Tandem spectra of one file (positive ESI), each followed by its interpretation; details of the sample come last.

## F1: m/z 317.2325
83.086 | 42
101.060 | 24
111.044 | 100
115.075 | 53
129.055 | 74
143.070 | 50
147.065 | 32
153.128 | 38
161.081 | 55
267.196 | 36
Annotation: Tentatively 7-(10-hydroxydecoxy)-7-oxoheptanoic acid, O=C(O)CCCCCC(=O)OCCCCCCCCCCO or a related isomer (C17H32O5, [M+H]+). RT = 9.9 min.
Ranked candidates for C17H32O5 [M+H]+: 7-(10-hydroxydecoxy)-7-oxoheptanoic acid, O=C(O)CCCCCC(=O)OCCCCCCCCCCO: 21%; other: 79%
Assigned peaks: m/z 83.086 C6H11+; m/z 101.060 C5H9O2+; m/z 111.044 C6H7O2+; m/z 115.075 C6H11O2+; m/z 129.055 C6H9O3+; m/z 143.070 C7H11O3+; m/z 147.065 C6H11O4+; m/z 153.128 C10H17O+; m/z 161.081 C7H13O4+; m/z 267.196 C16H27O3+ (loss of CH6O2)

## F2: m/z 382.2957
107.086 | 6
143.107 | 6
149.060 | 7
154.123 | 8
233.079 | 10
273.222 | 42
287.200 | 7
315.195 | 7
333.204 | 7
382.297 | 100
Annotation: Likely formula C22H36O4 ([M+NH4]+, ion C22H40NO4+). RT = 9.8 min.
Assigned peaks: m/z 107.086 C8H11+; m/z 143.107 C8H15O2+; m/z 149.060 C9H9O2+; m/z 154.123 C9H16NO+; m/z 273.222 C19H29O+; m/z 287.200 C19H27O2+ (loss of C3H13NO2); m/z 382.297 C22H40NO4+ (precursor)

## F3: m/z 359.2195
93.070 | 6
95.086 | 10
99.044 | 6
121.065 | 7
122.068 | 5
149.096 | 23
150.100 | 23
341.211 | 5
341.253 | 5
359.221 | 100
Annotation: Tentative composition C20H32NaO4+. A better scan would help confirm this. RT = 9.9 min.
Ranked candidates for C20H32O4 [M+Na]+: Prostaglandin A1, CCCCCC(O)C=CC1C=CC(=O)C1CCCCCCC(=O)O: 17%; other: 83%
Assigned peaks: m/z 93.070 C7H9+; m/z 95.086 C7H11+; m/z 99.044 C5H7O2+; m/z 121.065 C8H9O+; m/z 149.096 C10H13O+; m/z 359.221 C20H32NaO4+ (precursor)

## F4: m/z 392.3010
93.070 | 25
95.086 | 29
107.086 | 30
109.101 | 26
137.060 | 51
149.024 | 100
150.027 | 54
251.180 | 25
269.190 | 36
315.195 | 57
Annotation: Tentative composition C20H42NO6+. This ion alone may not settle the call. RT = 9.9 min.
Assigned peaks: m/z 93.070 C7H9+; m/z 95.086 C7H11+; m/z 107.086 C8H11+; m/z 109.101 C8H13+; m/z 137.060 C8H9O2+

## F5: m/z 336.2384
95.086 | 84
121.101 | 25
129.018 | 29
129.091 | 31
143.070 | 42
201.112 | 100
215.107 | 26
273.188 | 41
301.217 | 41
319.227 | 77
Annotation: Composition C16H34NO6+; not identified further. A better scan would help confirm this. RT = 9.8 min.
Assigned peaks: m/z 95.086 C7H11+; m/z 121.101 C9H13+; m/z 129.018 C5H5O4+; m/z 129.091 C7H13O2+; m/z 143.070 C7H11O3+

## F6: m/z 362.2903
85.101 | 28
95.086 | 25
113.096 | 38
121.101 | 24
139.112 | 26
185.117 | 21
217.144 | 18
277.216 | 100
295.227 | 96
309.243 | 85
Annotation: Tentatively the lipid FA 18:1;O3 methyl ester (C19H36O5, [M+NH4]+). RT = 9.7 min.
Assigned peaks: m/z 85.101 C6H13+; m/z 95.086 C7H11+; m/z 113.096 C7H13O+; m/z 121.101 C9H13+; m/z 139.112 C9H15O+; m/z 185.117 C10H17O3+; m/z 217.144 C11H21O4+; m/z 277.216 C18H29O2+ (loss of CH11NO3); m/z 295.227 C18H31O3+ (loss of CH9NO2); m/z 309.243 C19H33O3+ (loss of 2 H2O + NH3)

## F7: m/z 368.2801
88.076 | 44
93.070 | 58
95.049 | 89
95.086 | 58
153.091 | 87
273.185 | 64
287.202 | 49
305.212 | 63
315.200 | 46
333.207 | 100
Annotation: Tentative composition C21H38NO4+. RT = 9.9 min.
Assigned peaks: m/z 93.070 C7H9+; m/z 95.049 C6H7O+; m/z 95.086 C7H11+; m/z 153.091 C9H13O2+; m/z 273.185 C18H25O2+ (loss of C3H13NO2); m/z 287.202 C19H27O2+ (loss of C2H11NO2); m/z 305.212 C19H29O3+ (loss of C2H9NO)

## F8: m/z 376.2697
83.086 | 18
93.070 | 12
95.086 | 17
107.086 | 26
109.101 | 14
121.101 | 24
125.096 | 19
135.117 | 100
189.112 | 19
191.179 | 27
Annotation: Likely formula C19H34O6 ([M+NH4]+, ion C19H38NO6+). RT = 9.8 min.
Assigned peaks: m/z 83.086 C6H11+; m/z 93.070 C7H9+; m/z 95.086 C7H11+; m/z 107.086 C8H11+; m/z 109.101 C8H13+; m/z 121.101 C9H13+; m/z 125.096 C8H13O+; m/z 135.117 C10H15+; m/z 189.112 C9H17O4+; m/z 191.179 C14H23+

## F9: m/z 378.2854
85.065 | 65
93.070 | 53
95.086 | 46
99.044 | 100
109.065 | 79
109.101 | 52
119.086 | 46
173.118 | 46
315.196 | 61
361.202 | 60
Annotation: Tentative composition C19H40NO6+. This ion alone may not settle the call. RT = 9.5 min.
Assigned peaks: m/z 85.065 C5H9O+; m/z 93.070 C7H9+; m/z 95.086 C7H11+; m/z 99.044 C5H7O2+; m/z 109.065 C7H9O+; m/z 109.101 C8H13+; m/z 119.086 C9H11+; m/z 173.118 C9H17O3+

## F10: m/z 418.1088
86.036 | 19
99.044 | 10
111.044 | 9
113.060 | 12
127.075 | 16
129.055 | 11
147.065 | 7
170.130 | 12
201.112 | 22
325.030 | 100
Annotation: Small ions: 147.065 C6H11O4+, 129.055 C6H9O3+, 127.075 C7H11O2+, 113.060 C6H9O2+, 111.044 C6H7O2+, 99.044 C5H7O2+. Ranked ion formulas (unconfirmed): C15H20N3O11+, score 0.14. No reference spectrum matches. RT = 9.7 min

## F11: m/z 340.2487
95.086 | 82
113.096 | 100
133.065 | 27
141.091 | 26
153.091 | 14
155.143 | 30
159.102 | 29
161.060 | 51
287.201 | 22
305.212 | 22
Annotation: Likely formula C19H30O4 ([M+NH4]+, ion C19H34NO4+). RT = 9.9 min.
Assigned peaks: m/z 95.086 C7H11+; m/z 113.096 C7H13O+; m/z 133.065 C9H9O+; m/z 141.091 C8H13O2+; m/z 153.091 C9H13O2+; m/z 155.143 C10H19O+; m/z 159.102 C8H15O3+; m/z 161.060 C10H9O2+; m/z 287.201 C19H27O2+ (loss of 2 H2O + NH3); m/z 305.212 C19H29O3+ (loss of H2O + NH3)

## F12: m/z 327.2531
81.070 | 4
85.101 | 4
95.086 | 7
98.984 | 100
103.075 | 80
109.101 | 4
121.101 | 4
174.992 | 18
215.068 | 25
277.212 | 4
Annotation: Likely formula C19H34O4 ([M+H]+, ion C19H35O4+). Some main peaks are unassigned, so the spectrum may be mixed. RT = 9.7 min

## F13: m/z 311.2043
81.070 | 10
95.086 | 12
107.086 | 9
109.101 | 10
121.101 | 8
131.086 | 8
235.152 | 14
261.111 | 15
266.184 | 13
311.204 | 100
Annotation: Mass differences fit CH3NO to 266.184. Small ions: 121.101 C9H13+, 109.101 C8H13+, 107.086 C8H11+, 95.086 C7H11+, 81.070 C6H9+. No formula scored well. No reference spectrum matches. RT = 9.8 min

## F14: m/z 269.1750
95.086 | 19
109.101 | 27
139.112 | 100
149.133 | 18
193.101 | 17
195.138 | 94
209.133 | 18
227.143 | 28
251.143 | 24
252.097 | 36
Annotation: Tentative composition C15H25O4+. A better scan would help confirm this. RT = 9.9 min.
Assigned peaks: m/z 95.086 C7H11+; m/z 109.101 C8H13+; m/z 139.112 C9H15O+; m/z 149.133 C11H17+; m/z 195.138 C12H19O2+ (loss of C3H6O2)

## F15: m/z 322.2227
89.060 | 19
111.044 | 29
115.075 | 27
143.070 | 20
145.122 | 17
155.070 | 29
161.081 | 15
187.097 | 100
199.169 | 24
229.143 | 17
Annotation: Composition C15H32NO6+; not identified further. RT = 9.5 min.
Assigned peaks: m/z 89.060 C4H9O2+; m/z 111.044 C6H7O2+; m/z 115.075 C6H11O2+; m/z 143.070 C7H11O3+; m/z 145.122 C8H17O2+; m/z 155.070 C8H11O3+; m/z 161.081 C7H13O4+; m/z 199.169 C12H23O2+; m/z 229.143 C12H21O4+ (loss of C3H11NO2)

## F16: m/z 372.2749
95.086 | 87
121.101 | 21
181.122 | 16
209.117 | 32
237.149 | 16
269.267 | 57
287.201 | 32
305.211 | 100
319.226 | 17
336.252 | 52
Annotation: Tentative composition C20H38NO5+. RT = 9.8 min.
Assigned peaks: m/z 95.086 C7H11+; m/z 121.101 C9H13+; m/z 181.122 C11H17O2+; m/z 287.201 C19H27O2+ (loss of CH11NO3); m/z 305.211 C19H29O3+ (loss of CH9NO2); m/z 319.226 C20H31O3+ (loss of 2 H2O + NH3)

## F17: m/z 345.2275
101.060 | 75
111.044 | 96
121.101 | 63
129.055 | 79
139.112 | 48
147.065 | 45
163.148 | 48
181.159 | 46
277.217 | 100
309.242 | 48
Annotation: Likely formula C18H32O6 ([M+H]+, ion C18H33O6+). RT = 9.7 min.
Assigned peaks: m/z 101.060 C5H9O2+; m/z 111.044 C6H7O2+; m/z 121.101 C9H13+; m/z 129.055 C6H9O3+; m/z 139.112 C9H15O+; m/z 147.065 C6H11O4+; m/z 163.148 C12H19+; m/z 181.159 C12H21O+

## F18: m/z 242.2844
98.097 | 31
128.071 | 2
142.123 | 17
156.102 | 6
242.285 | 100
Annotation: Composition C16H36N+; not identified further. RT = 9.8 min

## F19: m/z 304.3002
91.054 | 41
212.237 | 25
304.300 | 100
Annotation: Benzododecinium, CCCCCCCCCCCC[N+](C)(C)Cc1ccccc1 or a close isomer (C21H38N, [M]+). Class: Benzene and substituted derivatives. RT = 9.8 min.
Ranked candidates for C21H38N [M]+: Benzododecinium, CCCCCCCCCCCC[N+](C)(C)Cc1ccccc1: 97%; other: 3%
Assigned peaks: m/z 91.054 C7H7+; m/z 212.237 C14H30N+ (loss of C7H8); m/z 304.300 C21H38N+ (precursor)

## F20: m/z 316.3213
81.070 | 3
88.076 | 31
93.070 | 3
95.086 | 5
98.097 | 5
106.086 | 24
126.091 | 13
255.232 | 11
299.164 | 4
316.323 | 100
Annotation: Tentative composition C19H42NO2+. RT = 9.7 min.
Ranked candidates for C19H38O2 [M+NH4]+: FA 19:0, CCCCCCCCCCCCCCCCCCC(=O)O: 30%; Methyl stearate, CCCCCCCCCCCCCCCCCC(=O)OC: 4%; other: 66%
Assigned peaks: m/z 81.070 C6H9+; m/z 88.076 C4H10NO+; m/z 93.070 C7H9+; m/z 95.086 C7H11+; m/z 98.097 C6H12N+; m/z 106.086 C4H12NO2+; m/z 316.323 C19H42NO2+ (precursor)

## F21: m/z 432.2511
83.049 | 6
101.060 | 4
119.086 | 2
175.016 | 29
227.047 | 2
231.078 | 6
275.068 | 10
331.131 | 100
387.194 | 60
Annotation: Mass differences fit C2H7N to 387.194. Ranked ion formulas (unconfirmed): C21H39NO6P+, score 0.58. If C21H39NO6P+: fragments: 387.194 C19H32O6P+, 331.131 C15H24O6P+, 275.068 C11H16O6P+, 231.078 C10H16O4P+, 175.016 C6H8O4P+, 83.049 C5H7O+. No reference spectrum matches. RT = 9.6 min

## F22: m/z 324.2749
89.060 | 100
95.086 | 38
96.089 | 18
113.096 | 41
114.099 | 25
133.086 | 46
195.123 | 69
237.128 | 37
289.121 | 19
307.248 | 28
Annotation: Mass differences fit NH3 to 307.248. Small ions: 113.096 C7H13O+, 95.086 C7H11+, 89.060 C4H9O2+. Possible markers: 89.060 (polyethylene glycol unit). No formula scored well. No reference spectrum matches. RT = 9.7 min

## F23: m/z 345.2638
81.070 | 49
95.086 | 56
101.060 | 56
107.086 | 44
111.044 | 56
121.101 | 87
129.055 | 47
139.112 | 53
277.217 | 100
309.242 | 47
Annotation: Tentatively the lipid FA 18:1;O3 methyl ester (C19H36O5, [M+H]+). RT = 9.7 min.
Assigned peaks: m/z 81.070 C6H9+; m/z 95.086 C7H11+; m/z 101.060 C5H9O2+; m/z 107.086 C8H11+; m/z 111.044 C6H7O2+; m/z 121.101 C9H13+; m/z 129.055 C6H9O3+; m/z 139.112 C9H15O+; m/z 277.217 C18H29O2+ (loss of CH8O3); m/z 309.242 C19H33O3+ (loss of 2 H2O)

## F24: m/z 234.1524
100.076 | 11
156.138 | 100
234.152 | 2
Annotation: Tentative composition C11H24NO2S+. RT = 9.5 min.
Assigned peaks: m/z 100.076 C5H10NO+; m/z 156.138 C9H18NO+ (loss of C2H6OS); m/z 234.152 C11H24NO2S+ (precursor)

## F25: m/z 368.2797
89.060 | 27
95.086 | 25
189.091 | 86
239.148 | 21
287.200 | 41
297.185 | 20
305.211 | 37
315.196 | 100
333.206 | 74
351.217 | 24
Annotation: Likely formula C21H34O4 ([M+NH4]+, ion C21H38NO4+). RT = 9.5 min.
Assigned peaks: m/z 95.086 C7H11+; m/z 189.091 C12H13O2+; m/z 287.200 C19H27O2+ (loss of C2H11NO2); m/z 305.211 C19H29O3+ (loss of C2H9NO)

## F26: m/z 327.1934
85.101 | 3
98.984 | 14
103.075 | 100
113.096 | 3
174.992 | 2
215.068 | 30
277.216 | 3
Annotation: Tentative composition C14H32O6P+. RT = 9.7 min.
Assigned peaks: m/z 98.984 H4O4P+; m/z 103.075 C5H11O2+; m/z 215.068 C6H16O6P+

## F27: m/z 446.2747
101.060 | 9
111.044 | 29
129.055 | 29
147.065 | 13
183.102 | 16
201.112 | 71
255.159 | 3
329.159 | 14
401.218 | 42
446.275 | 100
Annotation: Tentative composition C22H40NO8+. RT = 9.6 min.
Assigned peaks: m/z 101.060 C5H9O2+; m/z 111.044 C6H7O2+; m/z 129.055 C6H9O3+; m/z 147.065 C6H11O4+; m/z 183.102 C10H15O3+; m/z 201.112 C10H17O4+; m/z 255.159 C14H23O4+; m/z 329.159 C16H25O7+; m/z 401.218 C20H33O8+ (loss of C2H7N); m/z 446.275 C22H40NO8+ (precursor)

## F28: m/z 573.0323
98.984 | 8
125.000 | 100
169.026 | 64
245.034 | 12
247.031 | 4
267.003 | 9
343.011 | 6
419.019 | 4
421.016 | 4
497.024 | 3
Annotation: Tentative composition C16H33Cl4O9P2+. What was isolated is the M+2 isotope of that ion. RT = 9.7 min

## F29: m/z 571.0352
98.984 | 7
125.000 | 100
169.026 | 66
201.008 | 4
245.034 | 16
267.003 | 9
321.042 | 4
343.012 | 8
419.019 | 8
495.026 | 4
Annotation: Likely formula C16H32Cl4O9P2 ([M+H]+, ion C16H33Cl4O9P2+). Class: Organic phosphoric acids and derivatives. RT = 9.7 min.
Ranked candidates for C16H32Cl4O9P2 [M+H]+: CC(Cl)COP(=O)(OCCOCCOP(=O)(OCC(C)Cl)OCC(C)Cl)OCC(C)Cl: 22%; CC(CCl)OP(=O)(OCCOCCOP(=O)(OC(C)CCl)OC(C)CCl)OC(C)CCl: 19%; O=P(OCCCCl)(OCCCCl)OCCOCCOP(=O)(OCCCCl)OCCCCl: 4%; other: 55%

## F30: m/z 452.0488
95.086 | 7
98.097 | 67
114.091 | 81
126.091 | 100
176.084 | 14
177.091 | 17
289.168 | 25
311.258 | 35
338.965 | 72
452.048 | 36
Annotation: Small ions: 126.091 C7H12NO+, 114.091 C6H12NO+, 98.097 C6H12N+, 95.086 C7H11+. No formula scored well. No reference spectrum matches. RT = 9.9 min

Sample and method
Source given for the study: environmental samples
Acquired on: Q Exactive
Study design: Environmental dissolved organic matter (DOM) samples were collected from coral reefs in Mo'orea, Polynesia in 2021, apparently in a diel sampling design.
Setting: coral reef
Material: reef water dissolved organic matter
Title: Moorea2021 Diel PearlJam Recharge
Accession: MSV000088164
